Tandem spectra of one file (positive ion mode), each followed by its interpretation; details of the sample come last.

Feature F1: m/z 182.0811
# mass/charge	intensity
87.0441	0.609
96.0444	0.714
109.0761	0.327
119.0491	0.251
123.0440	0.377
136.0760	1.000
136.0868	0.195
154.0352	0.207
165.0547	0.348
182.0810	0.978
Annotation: Likely Tyrosine, NC(Cc1ccc(O)cc1)C(=O)O (C9H11NO3, [M+H]+). Likely class: Carboxylic acids and derivatives. Retention time: 0.3 min.
Fragment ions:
87.0441 C4H7O2+
96.0444 C5H6NO+
119.0491 C8H7O+
123.0440 C7H7O2+
136.0760 C8H10NO+ tyrosine immonium
165.0547 C9H9O3+
182.0810 precursor
Candidates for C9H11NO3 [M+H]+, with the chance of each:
Tyrosine, NC(Cc1ccc(O)cc1)C(=O)O 0.88
not listed 0.12

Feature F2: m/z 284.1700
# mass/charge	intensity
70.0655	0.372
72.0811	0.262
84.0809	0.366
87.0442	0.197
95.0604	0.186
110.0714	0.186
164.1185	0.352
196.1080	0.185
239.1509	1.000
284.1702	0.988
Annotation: Tentative composition C12H22N5O3+. Retention time: 0.4 min.
Fragment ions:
70.0655 C4H8N+
72.0811 C4H10N+
84.0809 C5H10N+
87.0442 C4H7O2+
95.0604 C5H7N2+
110.0714 C5H8N3+
164.1185 C9H14N3+
196.1080 C9H14N3O2+
239.1509 C11H19N4O2+
284.1702 precursor

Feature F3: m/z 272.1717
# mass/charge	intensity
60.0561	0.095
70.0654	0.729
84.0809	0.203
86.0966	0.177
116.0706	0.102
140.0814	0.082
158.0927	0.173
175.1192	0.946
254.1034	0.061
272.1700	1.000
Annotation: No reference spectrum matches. Tentative formulas, best first: C11H22N5O3+ (79% of fragment height). Top candidate: [M+H]+ of C11H21N5O3. Assuming C11H22N5O3+: assigned ions: 175.1192 C6H15N4O2+, 158.0927 C6H12N3O2+, 140.0814 C6H10N3O+, 116.0706 C5H10NO2+, 86.0966 C5H12N+, 84.0809 C5H10N+, 70.0654 C4H8N+. Retention time: 0.5 min.

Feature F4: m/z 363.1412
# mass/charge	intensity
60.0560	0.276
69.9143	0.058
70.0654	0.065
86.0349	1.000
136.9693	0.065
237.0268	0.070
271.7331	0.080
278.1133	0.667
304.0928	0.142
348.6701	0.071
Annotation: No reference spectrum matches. No confident formula. By mass alone: 70.0654 C4H8N+. Retention time: 0.6 min.

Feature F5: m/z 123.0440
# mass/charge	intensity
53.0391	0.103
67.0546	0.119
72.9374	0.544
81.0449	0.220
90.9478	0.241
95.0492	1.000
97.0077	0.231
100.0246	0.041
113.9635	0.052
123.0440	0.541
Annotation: C7H7O2+; most likely C7H6O2 as [M+H]+. No structure assigned. Retention time: 0.6 min.

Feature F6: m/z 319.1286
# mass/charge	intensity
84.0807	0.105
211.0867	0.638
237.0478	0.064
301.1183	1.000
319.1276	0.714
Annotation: C16H19N2O5+; most likely C16H18N2O5 as [M+H]+. No structure assigned. A better scan would help confirm this. Retention time: 0.6 min.
Fragment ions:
84.0807 C5H10N+
211.0867 C13H11N2O+
301.1183 C16H17N2O4+
319.1276 precursor
Candidates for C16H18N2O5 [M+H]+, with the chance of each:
1-(9H-pyrido[3,4-b]indol-1-yl)pentane-1,2,3,4,5-pentol, OCC(O)C(O)C(O)C(O)c1nccc2c1[nH]c1ccccc12 (in silico) 0.08
OCc1cc2c([nH]c3ccccc32)c(C(O)C(O)C(O)CO)n1 0.04
1-(1H-perimidin-2-yl)pentane-1,2,3,4,5-pentol, OCC(O)C(O)C(O)C(O)C1=Nc2cccc3cccc(c23)N1 0.03
not listed 0.85

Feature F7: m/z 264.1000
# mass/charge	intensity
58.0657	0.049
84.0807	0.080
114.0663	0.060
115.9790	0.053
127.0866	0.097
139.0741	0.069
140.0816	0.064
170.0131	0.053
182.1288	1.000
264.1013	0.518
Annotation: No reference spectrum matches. Tentative formulas, best first: C9H18N3O4S+ (85% of fragment height). By mass alone: 140.0816 C6H10N3O+, 127.0866 C6H11N2O+, 114.0663 C4H8N3O+, 84.0807 C5H10N+. Retention time: 0.6 min.

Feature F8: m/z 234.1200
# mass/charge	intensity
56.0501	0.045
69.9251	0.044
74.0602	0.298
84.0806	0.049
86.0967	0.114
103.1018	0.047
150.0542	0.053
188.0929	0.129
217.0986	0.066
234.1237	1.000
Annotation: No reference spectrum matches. No confident formula. By mass alone: 86.0967 C5H12N+, 84.0806 C5H10N+, 74.0602 C3H8NO+, 56.0501 C3H6N+. Often a marker: 86.0967 (leucine or isoleucine immonium), 84.0806 (lysine or pipecolate immonium); isomers are possible. Retention time: 0.6 min.

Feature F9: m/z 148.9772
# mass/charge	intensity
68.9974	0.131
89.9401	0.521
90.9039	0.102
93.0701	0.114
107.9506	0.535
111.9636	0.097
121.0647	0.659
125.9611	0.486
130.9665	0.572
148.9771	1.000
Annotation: Likely iron adduct ion: FeC2H7NO3+. Retention time: 1.1 min.

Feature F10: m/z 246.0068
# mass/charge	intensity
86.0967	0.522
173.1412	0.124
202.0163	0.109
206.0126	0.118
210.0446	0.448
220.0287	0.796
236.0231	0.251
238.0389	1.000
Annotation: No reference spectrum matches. No confident formula. Losses from the precursor: CO2 to 202.0163. Retention time: 1.7 min.

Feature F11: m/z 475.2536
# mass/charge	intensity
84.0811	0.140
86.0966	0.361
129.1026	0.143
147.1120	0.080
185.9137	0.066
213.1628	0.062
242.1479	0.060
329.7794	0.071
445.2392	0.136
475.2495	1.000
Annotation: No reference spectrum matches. No confident formula. By mass alone: 129.1026 C6H13N2O+, 86.0966 C5H12N+, 84.0811 C5H10N+. Often a marker: 86.0966 (leucine or isoleucine immonium), 84.0811 (lysine or pipecolate immonium); isomers are possible. Retention time: 2.3 min.

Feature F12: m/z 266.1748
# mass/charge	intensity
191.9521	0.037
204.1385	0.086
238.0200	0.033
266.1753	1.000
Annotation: C15H24NO3+; most likely C15H23NO3 as [M+H]+. No structure assigned. Retention time: 2.3 min.
Fragment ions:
204.1385 C13H18NO+
266.1753 precursor

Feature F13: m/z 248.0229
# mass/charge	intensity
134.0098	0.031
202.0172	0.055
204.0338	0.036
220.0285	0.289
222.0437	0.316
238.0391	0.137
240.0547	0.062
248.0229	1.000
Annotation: Likely calcium adduct ion: CaC10H10NO4+. Retention time: 2.4 min.

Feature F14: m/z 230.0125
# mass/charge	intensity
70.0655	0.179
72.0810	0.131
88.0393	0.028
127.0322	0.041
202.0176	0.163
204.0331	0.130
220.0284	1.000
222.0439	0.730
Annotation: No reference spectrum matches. No confident formula. Losses from the precursor: CO to 202.0176. Retention time: 2.4 min.

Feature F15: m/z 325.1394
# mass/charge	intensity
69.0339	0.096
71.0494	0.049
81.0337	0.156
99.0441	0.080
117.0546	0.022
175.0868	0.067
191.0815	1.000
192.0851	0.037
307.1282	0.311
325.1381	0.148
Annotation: Likely Quinoxalinedione + 2Methyl +, Cc1cc2[nH]c(=O)c(=O)n(CC(O)C(O)C(O)CO)c2cc1C (C15H20N2O6, [M+H]+). Likely class: Diazanaphthalenes. Retention time: 2.5 min.
Fragment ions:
69.0339 C4H5O+
71.0494 C4H7O+
81.0337 C5H5O+
99.0441 C5H7O2+
175.0868 C10H11N2O+
191.0815 C10H11N2O2+
307.1282 C15H19N2O5+
325.1381 precursor
Candidates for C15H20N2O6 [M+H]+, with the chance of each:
Quinoxalinedione + 2Methyl +, Cc1cc2[nH]c(=O)c(=O)n(CC(O)C(O)C(O)CO)c2cc1C 0.84
not listed 0.16

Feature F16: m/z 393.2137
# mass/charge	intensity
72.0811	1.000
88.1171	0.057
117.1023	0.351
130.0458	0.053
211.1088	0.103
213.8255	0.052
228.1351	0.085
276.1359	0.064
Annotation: [M+H]+ of C19H28N4O5; probably Val-Gln-Phe, CC(C)C(N)C(=O)NC(CCC(N)=O)C(=O)NC(Cc1ccccc1)C(=O)O or a near isomer. Likely class: Polypeptides. Retention time: 2.5 min.
Fragment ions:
72.0811 C4H10N+
117.1023 C5H13N2O+
228.1351 C10H18N3O3+
Candidates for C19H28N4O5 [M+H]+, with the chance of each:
Val-Gln-Phe, CC(C)C(N)C(=O)NC(CCC(N)=O)C(=O)NC(Cc1ccccc1)C(=O)O 0.71
not listed 0.29

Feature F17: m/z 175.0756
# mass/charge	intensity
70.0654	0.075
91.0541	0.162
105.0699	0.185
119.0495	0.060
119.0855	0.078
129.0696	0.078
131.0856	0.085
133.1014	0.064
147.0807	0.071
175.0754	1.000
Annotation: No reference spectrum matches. No confident formula. Losses from the precursor: CO to 147.0807, CO2 to 131.0856, CH2O2 to 129.0696. By mass alone: 131.0856 C10H11+, 129.0696 C10H9+, 119.0855 C9H11+, 105.0699 C8H9+, 91.0541 C7H7+, 70.0654 C4H8N+. Often a marker: 91.0541 (benzyl or tropylium), 70.0654 (proline immonium); isomers are possible. Retention time: 2.5 min.

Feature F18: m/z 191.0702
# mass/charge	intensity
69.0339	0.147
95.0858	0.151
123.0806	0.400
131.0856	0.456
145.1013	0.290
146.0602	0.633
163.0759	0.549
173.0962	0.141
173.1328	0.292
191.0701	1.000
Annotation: Ion formula C11H11O3+; adduct and structure open. Retention time: 2.6 min.
Fragment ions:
69.0339 C4H5O+
163.0759 C10H11O2+
191.0701 precursor

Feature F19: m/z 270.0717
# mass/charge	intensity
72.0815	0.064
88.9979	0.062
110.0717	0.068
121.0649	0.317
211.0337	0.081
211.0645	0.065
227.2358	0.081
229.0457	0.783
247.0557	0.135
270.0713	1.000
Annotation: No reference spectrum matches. Tentative formulas, best first: C10H12N3O6+ (53% of fragment height). Top candidate: [M+H]+ of C10H11N3O6. Assuming C10H12N3O6+: main product ions: 229.0457 C8H9N2O6+, 121.0649 C8H9O+, 110.0717 C5H8N3+. Retention time: 2.6 min.

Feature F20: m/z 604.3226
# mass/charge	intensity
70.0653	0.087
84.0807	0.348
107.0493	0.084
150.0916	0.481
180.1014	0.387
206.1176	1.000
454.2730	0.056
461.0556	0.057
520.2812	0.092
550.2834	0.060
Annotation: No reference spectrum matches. Tentative formulas, best first: C29H51NO10P+ (77% of fragment height). By mass alone: 150.0916 C9H12NO+, 107.0493 C7H7O+, 84.0807 C5H10N+, 70.0653 C4H8N+. Often a marker: 84.0807 (lysine or pipecolate immonium); isomers are possible. Retention time: 2.8 min.

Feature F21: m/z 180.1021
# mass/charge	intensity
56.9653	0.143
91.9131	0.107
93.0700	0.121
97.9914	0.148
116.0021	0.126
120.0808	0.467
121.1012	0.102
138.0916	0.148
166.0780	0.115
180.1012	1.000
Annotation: C10H14NO2+; most likely C10H13NO2 as [M+H]+. No structure assigned. Retention time: 2.9 min.

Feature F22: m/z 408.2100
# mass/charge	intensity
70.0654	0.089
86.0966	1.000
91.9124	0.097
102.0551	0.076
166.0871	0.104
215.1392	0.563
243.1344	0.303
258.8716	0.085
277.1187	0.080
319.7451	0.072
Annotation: [M+H]+ of C20H29N3O6; a weak lead is Ile-Glu-Phe, CCC(C)C(N)C(=O)NC(CCC(=O)O)C(=O)NC(Cc1ccccc1)C(=O)O or something close to it. Retention time: 3.0 min.
Fragment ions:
70.0654 C4H8N+
86.0966 C5H12N+
102.0551 C4H8NO2+
166.0871 C9H12NO2+
215.1392 C10H19N2O3+
243.1344 C11H19N2O4+
277.1187 C14H17N2O4+
Candidates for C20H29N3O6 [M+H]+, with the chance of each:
Ile-Glu-Phe, CCC(C)C(N)C(=O)NC(CCC(=O)O)C(=O)NC(Cc1ccccc1)C(=O)O 0.34
Leu-Glu-Phe, CC(C)CC(N)C(=O)NC(CCC(=O)O)C(=O)NC(Cc1ccccc1)C(=O)O 0.09
Glu-Ile-Phe, CCC(C)C(NC(=O)C(N)CCC(=O)O)C(=O)NC(Cc1ccccc1)C(=O)O 0.04
not listed 0.53

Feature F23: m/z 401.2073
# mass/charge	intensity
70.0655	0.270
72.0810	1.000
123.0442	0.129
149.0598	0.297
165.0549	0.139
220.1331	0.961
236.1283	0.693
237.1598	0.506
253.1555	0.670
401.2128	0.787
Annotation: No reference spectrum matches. Tentative formulas, best first: C22H29N2O5+ (85% of fragment height); C14H35N4O5P2+ (88% of fragment height). Top candidate: [M+H]+ of C22H28N2O5. Assuming C22H29N2O5+: assigned ions: 253.1555 C13H21N2O3+, 237.1598 C13H21N2O2+, 236.1283 C13H18NO3+, 220.1331 C13H18NO2+, 165.0549 C9H9O3+, 149.0598 C9H9O2+, 123.0442 C7H7O2+, 72.0810 C4H10N+, 70.0655 C4H8N+. Retention time: 3.1 min.

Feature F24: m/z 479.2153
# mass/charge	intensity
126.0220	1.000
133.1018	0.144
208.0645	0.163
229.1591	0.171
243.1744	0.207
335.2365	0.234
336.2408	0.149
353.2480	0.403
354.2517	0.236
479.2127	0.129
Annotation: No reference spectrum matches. No confident formula. By mass alone: 133.1018 C10H13+. Retention time: 3.4 min.

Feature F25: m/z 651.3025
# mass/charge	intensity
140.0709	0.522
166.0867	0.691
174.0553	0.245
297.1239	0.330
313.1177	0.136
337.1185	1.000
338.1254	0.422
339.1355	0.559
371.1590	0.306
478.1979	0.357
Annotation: C34H43N4O9+; most likely C34H42N4O9 as [M+H]+. No structure assigned. Retention time: 3.4 min.
Fragment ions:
140.0709 C7H10NO2+
166.0867 C9H12NO2+
174.0553 C10H8NO2+
297.1239 C17H17N2O3+
313.1177 C17H17N2O4+
337.1185 C19H17N2O4+
338.1254 C19H18N2O4+•
339.1355 C19H19N2O4+
371.1590 C20H23N2O5+
478.1979 C26H28N3O6+

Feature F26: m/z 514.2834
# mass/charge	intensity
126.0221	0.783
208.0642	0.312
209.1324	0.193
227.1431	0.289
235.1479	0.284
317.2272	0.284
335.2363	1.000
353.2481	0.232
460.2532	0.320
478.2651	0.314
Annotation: Tentatively 7-oxo-taurodeoxycholate, CC(CCC(=O)NCCS(=O)(=O)O)C1CCC2C3C(=O)CC4CC(O)CCC4(C)C3CC(O)C12C (C26H43NO7S, [M+H]+). Likely class: Steroids and steroid derivatives. Retention time: 3.5 min.
Fragment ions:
126.0221 C2H8NO3S+
208.0642 C7H14NO4S+
209.1324 C16H17+
227.1431 C16H19O+
235.1479 C18H19+
317.2272 C24H29+
335.2363 C24H31O+
353.2481 C24H33O2+
460.2532 C26H38NO4S+
Candidates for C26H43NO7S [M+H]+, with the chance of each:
7-oxo-taurodeoxycholate, CC(CCC(=O)NCCS(=O)(=O)O)C1CCC2C3C(=O)CC4CC(O)CCC4(C)C3CC(O)C12C 0.53
not listed 0.47

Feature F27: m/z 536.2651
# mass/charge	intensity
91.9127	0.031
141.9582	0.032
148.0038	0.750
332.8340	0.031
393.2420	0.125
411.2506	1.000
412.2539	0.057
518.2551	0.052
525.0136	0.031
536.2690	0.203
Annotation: [M+Na]+ of C26H43NO7S; probably CC(CCC(=O)NCCS(=O)(=O)O)C1CCC2C3C(O)CC4CC(=O)CCC4(C)C3CC(O)C12C or a near isomer. Likely class: Steroids and steroid derivatives. Retention time: 3.5 min.
Fragment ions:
393.2420 C21H38NaO3S+
411.2506 C24H36NaO4+
518.2551 C26H41NNaO6S+
536.2690 precursor
Candidates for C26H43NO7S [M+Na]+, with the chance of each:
CC(CCC(=O)NCCS(=O)(=O)O)C1CCC2C3C(O)CC4CC(=O)CCC4(C)C3CC(O)C12C 0.29
not listed 0.71

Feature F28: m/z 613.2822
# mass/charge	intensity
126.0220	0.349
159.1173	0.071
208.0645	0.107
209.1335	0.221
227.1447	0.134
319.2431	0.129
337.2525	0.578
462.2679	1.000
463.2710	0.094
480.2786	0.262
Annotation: [M+NH4]+ of C26H45NO10S2; a weak lead is 3-Sulfocholyltaurine, CC(CCC(=O)NCCS(=O)(=O)O)C1CCC2C3C(O)CC4CC(OS(=O)(=O)O)CCC4(C)C3CC(O)C12C or something close to it. Likely class: Steroids and steroid derivatives. Retention time: 3.6 min.
Fragment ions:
126.0220 C2H8NO3S+
159.1173 C12H15+
208.0645 C7H14NO4S+
209.1335 C16H17+
319.2431 C24H31+
462.2679 C22H40NO9+
480.2786 C22H42NO10+
Candidates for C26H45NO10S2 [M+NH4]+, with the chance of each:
3-Sulfocholyltaurine, CC(CCC(=O)NCCS(=O)(=O)O)C1CCC2C3C(O)CC4CC(OS(=O)(=O)O)CCC4(C)C3CC(O)C12C 0.28
CC(CCC(=O)NCCS(=O)(=O)O)C1CCC2C3C(OS(=O)(=O)O)CC4CC(O)CCC4(C)C3CC(O)C12C 0.14
CC(CCC(=O)NCCS(=O)(=O)O)C1CCC2C3C(O)CC4CC(O)CCC4(C)C3CC(OS(=O)(=O)O)C12C (in silico) 0.03
not listed 0.55

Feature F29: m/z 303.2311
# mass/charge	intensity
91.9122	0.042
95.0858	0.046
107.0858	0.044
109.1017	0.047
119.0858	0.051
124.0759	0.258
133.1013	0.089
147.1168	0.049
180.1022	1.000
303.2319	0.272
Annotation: Ion formula C20H31O2+; adduct and structure open. A better scan would help confirm this. Some main peaks are unassigned, so the spectrum may be mixed. Retention time: 3.7 min.

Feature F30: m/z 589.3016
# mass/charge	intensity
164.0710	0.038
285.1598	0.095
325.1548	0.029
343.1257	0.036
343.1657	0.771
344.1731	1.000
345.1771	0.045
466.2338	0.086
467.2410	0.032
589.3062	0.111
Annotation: Tentatively C=CC1=C(C)C(CC2=NC(=Cc3[nH]c(CC4NC(=O)C(C)=C4CC)c(C)c3CCC(=O)O)C(CCC(=O)O)=C2C)NC1=O (C33H40N4O6, [M+H]+). Likely class: Tetrapyrroles and derivatives. Retention time: 3.7 min.
Fragment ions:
285.1598 C17H21N2O2+
343.1657 C19H23N2O4+
344.1731 C19H24N2O4+•
466.2338 C26H32N3O5+
589.3062 precursor
Candidates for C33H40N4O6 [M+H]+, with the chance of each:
C=CC1=C(C)C(CC2=NC(=Cc3[nH]c(CC4NC(=O)C(C)=C4CC)c(C)c3CCC(=O)O)C(CCC(=O)O)=C2C)NC1=O 0.53
not listed 0.47

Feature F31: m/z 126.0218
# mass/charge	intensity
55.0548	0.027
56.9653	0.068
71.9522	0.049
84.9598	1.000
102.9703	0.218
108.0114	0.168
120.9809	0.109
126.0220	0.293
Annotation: Likely Taurine, NCCS(=O)(=O)O (C2H7NO3S, [M+H]+). Some main peaks are unassigned, so the spectrum may be mixed. Retention time: 3.7 min.

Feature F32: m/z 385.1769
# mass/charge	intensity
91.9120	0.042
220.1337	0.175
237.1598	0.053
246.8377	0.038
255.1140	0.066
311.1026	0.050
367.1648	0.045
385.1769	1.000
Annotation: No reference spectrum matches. Tentative formulas, best first: C21H25N2O5+ (77% of fragment height). Retention time: 3.8 min.

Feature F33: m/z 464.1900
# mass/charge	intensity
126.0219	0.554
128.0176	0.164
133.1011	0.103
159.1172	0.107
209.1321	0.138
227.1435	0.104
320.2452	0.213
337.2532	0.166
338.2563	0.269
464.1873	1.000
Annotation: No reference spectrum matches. No confident formula. By mass alone: 159.1172 C12H15+, 133.1011 C10H13+. Retention time: 3.8 min.

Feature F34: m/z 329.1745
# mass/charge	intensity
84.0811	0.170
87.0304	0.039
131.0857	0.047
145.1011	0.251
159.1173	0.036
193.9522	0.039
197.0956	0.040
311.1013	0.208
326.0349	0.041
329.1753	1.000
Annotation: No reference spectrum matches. No confident formula. By mass alone: 159.1173 C12H15+, 145.1011 C11H13+, 131.0857 C10H11+, 84.0811 C5H10N+. Often a marker: 84.0811 (lysine or pipecolate immonium); isomers are possible. Retention time: 3.8 min.

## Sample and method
Organism: Mus musculus
Acquired on: Q Exactive
Study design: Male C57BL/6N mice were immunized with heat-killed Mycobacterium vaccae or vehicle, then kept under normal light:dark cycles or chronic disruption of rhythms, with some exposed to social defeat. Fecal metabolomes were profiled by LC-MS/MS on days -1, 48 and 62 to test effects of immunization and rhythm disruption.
Setting: normal light:dark cycle
Strain: C57BL/6N
Time: day -1
Treatment: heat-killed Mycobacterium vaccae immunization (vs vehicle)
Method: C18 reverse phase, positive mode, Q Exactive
Latitude and longitude as deposited: 40.10 N, 107.25 W
Social defeat: SHC
Material: feces
Study: ONR Primary - Stool
